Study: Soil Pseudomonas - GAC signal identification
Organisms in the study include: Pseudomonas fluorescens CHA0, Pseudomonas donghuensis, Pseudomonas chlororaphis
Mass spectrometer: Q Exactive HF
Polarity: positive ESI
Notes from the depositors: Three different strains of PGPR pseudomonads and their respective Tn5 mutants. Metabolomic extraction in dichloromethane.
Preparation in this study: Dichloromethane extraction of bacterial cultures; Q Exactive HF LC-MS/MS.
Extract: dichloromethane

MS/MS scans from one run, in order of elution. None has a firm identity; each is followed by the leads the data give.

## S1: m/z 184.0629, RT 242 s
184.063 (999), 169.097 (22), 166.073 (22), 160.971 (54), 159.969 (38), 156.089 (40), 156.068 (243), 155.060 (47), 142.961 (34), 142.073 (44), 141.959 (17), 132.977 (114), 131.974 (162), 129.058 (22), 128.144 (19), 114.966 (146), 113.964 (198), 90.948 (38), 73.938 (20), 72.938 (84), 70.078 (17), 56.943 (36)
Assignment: Losses from the precursor: CO to 156.068. No confident formula. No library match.

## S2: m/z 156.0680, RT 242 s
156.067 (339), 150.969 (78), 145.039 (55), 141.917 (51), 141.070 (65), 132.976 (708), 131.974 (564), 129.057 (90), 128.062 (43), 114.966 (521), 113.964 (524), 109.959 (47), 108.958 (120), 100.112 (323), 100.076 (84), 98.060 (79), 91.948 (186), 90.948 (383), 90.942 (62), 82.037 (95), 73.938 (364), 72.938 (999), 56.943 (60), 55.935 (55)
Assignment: No confident formula. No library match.

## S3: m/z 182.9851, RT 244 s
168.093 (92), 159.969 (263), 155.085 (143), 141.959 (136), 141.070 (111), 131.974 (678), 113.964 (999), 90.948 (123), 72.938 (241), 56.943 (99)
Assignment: Reads as inorganic or metal-containing ion. Estimated probability 0.80.

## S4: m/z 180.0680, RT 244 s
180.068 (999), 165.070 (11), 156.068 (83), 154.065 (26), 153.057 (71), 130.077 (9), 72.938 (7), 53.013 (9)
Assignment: Losses from the precursor: HCN to 153.057. No confident formula. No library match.

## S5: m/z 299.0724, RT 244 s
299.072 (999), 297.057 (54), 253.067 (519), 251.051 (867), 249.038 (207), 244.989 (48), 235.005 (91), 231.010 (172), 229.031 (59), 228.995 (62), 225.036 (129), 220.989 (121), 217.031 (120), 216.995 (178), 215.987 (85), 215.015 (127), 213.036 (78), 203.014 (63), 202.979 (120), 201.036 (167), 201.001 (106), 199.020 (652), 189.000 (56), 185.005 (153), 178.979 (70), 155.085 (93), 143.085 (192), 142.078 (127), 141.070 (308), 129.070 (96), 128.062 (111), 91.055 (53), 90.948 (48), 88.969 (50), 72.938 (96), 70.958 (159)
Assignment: Probably not a sample metabolite as such: iron adduct ion, FeC16H19O2+. Estimated probability 0.83.

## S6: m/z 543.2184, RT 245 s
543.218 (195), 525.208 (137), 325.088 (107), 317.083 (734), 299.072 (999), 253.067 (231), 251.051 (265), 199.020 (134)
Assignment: Losses from the precursor: H2O to 525.208. Tentative formulas, best first: C24H35N2O12+ (94% of fragment height). If right, neutral C24H34N2O12, [M+H]+. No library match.

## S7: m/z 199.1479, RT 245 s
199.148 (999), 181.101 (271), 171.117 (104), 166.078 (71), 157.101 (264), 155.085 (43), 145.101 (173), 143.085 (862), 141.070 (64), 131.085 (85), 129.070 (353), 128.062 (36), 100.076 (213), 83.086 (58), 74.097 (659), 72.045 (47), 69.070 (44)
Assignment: Losses from the precursor: C2H4 to 171.117, C3H6 to 157.101, C4H8 to 143.085. Tentative composition C15H19+. The call may need more than this one scan. Estimated probability 0.84.

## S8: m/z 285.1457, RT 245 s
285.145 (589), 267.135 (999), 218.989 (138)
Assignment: Losses from the precursor: H2O to 267.135. Tentative composition C16H22NaO3+. Estimated probability 0.59.

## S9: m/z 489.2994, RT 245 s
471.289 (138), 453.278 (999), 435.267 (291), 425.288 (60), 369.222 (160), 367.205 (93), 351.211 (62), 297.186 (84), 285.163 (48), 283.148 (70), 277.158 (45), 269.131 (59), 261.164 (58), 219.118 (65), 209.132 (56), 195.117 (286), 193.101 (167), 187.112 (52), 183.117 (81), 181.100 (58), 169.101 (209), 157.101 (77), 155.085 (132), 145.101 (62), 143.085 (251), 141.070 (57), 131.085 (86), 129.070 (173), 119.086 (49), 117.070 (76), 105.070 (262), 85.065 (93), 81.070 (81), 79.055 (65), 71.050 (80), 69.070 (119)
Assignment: Losses from the precursor: H2O to 471.289. Tentative composition C32H41O4+. Estimated probability 0.77.

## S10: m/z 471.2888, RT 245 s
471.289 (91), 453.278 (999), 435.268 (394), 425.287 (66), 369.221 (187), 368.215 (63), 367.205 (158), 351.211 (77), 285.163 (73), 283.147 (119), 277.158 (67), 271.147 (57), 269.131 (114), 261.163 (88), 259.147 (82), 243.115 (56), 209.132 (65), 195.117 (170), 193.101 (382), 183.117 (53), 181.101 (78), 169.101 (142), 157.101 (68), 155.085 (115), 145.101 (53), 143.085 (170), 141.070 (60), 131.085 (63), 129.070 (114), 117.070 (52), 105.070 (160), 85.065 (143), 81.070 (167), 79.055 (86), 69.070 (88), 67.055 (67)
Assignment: Losses from the precursor: H2O to 453.278, 2 H2O to 435.268. Tentative composition C32H39O3+. Estimated probability 0.65.

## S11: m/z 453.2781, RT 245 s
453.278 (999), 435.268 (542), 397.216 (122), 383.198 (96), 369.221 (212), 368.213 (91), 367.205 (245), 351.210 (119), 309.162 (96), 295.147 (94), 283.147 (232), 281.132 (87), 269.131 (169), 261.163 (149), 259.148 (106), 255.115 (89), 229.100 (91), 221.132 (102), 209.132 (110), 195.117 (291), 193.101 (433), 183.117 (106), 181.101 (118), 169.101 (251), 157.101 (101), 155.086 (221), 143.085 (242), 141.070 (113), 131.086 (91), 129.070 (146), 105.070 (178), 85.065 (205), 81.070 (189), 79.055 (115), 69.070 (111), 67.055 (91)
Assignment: Losses from the precursor: H2O to 435.268, C4H8 to 397.216. Low-mass fragments fit 169.101 C13H13+, 155.086 C12H11+, 143.085 C11H11+, 129.070 C10H9+, 105.070 C8H9+, 85.065 C5H9O+, 81.070 C6H9+, 79.055 C6H7+. Tentative formulas, best first: C32H37O2+ (86% of fragment height); C24H41N2O4S+ (95% of fragment height). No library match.

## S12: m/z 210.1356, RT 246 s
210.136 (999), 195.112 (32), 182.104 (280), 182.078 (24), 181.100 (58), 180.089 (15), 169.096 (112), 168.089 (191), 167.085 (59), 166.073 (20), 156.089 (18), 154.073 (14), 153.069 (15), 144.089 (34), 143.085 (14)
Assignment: Losses from the precursor: C2H4 to 182.104, C3H6 to 168.089. No confident formula. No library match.

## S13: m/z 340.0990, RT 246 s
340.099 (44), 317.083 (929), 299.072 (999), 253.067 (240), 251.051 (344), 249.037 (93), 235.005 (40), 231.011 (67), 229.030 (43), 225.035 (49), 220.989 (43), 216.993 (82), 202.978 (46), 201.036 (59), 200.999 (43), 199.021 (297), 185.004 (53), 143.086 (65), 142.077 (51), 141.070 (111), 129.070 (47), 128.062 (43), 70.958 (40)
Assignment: Probably not a sample metabolite as such: iron adduct ion, FeC18H22NO2+. Estimated probability 0.67.

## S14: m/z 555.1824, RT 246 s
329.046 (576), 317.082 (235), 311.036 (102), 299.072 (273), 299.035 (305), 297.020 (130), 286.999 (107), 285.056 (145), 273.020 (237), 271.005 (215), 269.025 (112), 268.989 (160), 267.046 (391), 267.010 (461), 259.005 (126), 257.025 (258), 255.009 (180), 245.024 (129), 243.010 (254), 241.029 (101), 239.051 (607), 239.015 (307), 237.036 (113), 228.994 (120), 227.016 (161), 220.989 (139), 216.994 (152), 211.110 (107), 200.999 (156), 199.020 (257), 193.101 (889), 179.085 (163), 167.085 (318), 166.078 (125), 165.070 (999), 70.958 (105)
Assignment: Tentative formulas, best first: C24H31N2O13+ (92% of fragment height). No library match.

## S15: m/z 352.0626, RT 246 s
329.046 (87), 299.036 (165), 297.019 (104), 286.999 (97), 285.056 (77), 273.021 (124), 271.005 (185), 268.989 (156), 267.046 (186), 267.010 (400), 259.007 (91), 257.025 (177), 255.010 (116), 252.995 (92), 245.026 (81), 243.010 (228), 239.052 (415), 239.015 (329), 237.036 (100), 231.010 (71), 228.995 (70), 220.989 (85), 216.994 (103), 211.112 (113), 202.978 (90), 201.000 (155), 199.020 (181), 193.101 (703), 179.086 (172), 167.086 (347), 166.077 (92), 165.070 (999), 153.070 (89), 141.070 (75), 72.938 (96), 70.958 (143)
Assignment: Low-mass fragments fit 153.070 C12H9+, 141.070 C11H9+. No confident formula. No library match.
